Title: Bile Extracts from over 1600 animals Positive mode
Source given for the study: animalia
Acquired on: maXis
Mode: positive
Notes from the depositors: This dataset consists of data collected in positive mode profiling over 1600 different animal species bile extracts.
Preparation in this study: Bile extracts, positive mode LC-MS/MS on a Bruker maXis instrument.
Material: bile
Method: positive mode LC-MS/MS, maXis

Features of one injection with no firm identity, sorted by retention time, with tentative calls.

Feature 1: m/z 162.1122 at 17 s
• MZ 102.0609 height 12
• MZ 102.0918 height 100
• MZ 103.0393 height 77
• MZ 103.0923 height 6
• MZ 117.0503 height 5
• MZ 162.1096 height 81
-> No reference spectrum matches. Tentative formulas, best first: C7H16NO3+ (score 0.51, explains 70%). Assuming C7H16NO3+: fragment formulas: 103.0393 C4H7O3+, 102.0918 C5H12NO+. Losses from the precursor: C3H9N to 103.0393, C2H4O2 to 102.0918.

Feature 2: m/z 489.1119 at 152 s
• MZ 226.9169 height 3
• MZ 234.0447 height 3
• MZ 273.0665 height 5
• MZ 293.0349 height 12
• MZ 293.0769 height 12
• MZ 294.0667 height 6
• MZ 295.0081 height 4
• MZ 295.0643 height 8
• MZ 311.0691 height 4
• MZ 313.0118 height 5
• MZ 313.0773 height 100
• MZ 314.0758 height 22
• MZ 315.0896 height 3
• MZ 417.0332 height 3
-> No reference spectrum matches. Tentative formulas, best first: C22H21N2O11+ (score 0.11, explains 89%).

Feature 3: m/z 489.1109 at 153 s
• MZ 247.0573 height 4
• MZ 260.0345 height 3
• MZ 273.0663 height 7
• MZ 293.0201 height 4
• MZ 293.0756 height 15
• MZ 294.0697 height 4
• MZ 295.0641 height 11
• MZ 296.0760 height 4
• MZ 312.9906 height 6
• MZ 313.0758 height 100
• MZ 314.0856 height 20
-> Best ion formula, uncertain: C20H20F3N2O9+. (p = 0.53).
Candidates for C20H19F3N2O9 [M+H]+, with the chance of each: Cc1c(Nc2ncc(O)cc2C(=O)OC2OC(C(=O)O)C(O)C(O)C2O)cccc1C(F)(F)F, p=14%; none of these, p=86%
